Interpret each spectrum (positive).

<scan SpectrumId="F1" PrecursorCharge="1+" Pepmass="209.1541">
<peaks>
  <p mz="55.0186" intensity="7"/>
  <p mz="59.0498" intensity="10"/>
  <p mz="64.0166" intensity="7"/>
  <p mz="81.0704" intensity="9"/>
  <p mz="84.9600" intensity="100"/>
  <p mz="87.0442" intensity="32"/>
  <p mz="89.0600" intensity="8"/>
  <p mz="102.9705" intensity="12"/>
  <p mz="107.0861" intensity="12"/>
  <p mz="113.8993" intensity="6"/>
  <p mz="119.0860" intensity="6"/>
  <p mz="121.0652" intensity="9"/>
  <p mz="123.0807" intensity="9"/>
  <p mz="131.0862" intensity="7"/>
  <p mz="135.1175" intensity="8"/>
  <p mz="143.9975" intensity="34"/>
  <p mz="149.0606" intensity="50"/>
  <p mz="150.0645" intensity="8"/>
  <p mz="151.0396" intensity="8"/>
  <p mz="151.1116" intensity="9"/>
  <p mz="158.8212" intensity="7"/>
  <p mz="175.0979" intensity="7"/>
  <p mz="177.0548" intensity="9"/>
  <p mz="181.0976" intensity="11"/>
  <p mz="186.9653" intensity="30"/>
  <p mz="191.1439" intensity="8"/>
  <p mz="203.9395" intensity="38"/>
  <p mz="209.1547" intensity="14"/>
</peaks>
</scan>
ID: C13H21O2+; most likely C13H20O2 as [M+H]+. No structure assigned. Much of the strong signal is not assigned to this ion. RT 0.2 min.

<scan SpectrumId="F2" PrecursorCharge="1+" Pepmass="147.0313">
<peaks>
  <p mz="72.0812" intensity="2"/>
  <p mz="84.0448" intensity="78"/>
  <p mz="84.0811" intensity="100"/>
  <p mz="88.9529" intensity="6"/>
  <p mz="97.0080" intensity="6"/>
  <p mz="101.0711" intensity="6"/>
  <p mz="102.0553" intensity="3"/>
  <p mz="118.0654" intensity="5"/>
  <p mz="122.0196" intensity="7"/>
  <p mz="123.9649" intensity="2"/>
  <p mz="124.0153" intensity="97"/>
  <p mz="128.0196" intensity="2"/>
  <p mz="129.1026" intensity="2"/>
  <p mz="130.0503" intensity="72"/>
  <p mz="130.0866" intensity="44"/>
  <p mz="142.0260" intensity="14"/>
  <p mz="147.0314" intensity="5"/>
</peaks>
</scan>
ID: Not annotated. RT 0.2 min.

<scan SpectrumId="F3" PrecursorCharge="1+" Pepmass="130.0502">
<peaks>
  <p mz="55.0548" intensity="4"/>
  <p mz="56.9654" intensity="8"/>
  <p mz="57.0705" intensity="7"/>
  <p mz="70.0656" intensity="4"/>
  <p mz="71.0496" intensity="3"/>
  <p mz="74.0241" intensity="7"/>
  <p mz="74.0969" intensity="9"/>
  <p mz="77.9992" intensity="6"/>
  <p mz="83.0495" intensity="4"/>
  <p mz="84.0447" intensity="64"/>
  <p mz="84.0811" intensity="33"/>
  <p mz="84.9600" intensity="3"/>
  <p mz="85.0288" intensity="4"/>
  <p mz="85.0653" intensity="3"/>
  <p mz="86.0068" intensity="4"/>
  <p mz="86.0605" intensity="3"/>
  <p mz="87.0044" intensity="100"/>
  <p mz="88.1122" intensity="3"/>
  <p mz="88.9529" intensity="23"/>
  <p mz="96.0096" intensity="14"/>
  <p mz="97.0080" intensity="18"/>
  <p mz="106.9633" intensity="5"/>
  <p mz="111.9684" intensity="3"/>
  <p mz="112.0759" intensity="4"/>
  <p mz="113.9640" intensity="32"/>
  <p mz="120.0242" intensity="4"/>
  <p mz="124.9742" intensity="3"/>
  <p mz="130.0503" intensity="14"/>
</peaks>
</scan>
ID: C5H8NO3+; most likely C5H7NO3 as [M+H]+. No structure assigned. Much of the strong signal is not assigned to this ion. RT 0.3 min.

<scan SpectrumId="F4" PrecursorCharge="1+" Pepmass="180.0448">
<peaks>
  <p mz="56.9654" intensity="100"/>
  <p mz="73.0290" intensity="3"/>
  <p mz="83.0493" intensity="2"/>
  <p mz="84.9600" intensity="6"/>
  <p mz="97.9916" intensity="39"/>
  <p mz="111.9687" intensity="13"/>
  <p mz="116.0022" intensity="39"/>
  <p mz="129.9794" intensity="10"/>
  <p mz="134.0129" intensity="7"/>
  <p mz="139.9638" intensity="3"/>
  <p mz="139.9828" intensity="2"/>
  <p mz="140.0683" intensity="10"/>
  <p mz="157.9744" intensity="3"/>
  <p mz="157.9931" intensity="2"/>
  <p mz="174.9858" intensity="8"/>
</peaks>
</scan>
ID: Probably not a sample metabolite as such: calcium adduct ion, CaC6H10N3O+. Confidence 0.52. RT 3.4 min.

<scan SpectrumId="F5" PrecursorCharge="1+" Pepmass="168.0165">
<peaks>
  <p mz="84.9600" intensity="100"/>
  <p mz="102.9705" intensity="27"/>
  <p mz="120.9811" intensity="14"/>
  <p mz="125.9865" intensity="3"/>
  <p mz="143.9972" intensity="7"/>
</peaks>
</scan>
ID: Reads as inorganic or metal-containing ion. Confidence 0.80. RT 3.6 min.

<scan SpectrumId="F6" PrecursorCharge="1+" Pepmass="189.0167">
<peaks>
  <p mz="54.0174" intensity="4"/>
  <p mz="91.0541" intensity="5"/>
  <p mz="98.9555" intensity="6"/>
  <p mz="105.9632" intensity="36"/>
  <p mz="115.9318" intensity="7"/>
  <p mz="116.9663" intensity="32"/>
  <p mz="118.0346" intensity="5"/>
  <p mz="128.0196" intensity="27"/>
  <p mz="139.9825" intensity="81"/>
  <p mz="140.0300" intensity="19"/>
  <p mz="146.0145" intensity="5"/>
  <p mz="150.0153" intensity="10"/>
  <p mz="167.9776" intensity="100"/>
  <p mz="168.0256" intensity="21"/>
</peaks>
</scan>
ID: Reads as inorganic or metal-containing ion. Confidence 0.80. RT 3.8 min.

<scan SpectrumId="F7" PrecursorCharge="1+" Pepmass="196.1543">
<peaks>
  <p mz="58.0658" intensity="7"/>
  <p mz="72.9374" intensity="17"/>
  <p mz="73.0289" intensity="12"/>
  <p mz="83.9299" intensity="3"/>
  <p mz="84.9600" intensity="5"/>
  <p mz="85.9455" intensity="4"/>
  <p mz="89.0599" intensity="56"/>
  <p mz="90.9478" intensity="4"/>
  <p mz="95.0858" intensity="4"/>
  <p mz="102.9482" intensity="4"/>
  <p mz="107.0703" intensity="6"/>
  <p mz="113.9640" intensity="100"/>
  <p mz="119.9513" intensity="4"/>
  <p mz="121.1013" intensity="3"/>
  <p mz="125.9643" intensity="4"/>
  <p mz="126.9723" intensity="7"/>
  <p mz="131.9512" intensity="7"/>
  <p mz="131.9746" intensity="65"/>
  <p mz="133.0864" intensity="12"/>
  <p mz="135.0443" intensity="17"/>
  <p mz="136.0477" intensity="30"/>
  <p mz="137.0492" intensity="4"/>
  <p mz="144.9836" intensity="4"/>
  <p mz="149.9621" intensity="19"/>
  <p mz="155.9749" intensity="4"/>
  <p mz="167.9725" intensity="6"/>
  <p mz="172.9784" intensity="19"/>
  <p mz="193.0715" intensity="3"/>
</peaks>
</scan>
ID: C8H22NO4+; most likely C8H18O4 as [M+NH4]+. No structure assigned. Much of the strong signal is not assigned to this ion. RT 3.9 min.

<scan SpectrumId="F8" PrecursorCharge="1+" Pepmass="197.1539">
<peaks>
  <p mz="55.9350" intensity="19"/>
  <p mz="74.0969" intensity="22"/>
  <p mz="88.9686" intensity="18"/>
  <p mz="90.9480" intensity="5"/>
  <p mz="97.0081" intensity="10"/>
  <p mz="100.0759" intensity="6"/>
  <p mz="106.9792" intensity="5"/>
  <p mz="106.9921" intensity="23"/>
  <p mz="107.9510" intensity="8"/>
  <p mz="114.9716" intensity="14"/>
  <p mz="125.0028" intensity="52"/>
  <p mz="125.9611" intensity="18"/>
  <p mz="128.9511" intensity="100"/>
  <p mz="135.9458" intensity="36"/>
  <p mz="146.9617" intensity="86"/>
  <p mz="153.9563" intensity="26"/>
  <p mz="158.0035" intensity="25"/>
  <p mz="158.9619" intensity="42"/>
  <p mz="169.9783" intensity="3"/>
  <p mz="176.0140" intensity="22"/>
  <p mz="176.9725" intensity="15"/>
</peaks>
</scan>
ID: Tentative composition C12H21O2+. The call may need more than this one scan. Much of the strong signal is not assigned to this ion. RT 4.0 min.

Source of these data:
Sample: blank injection
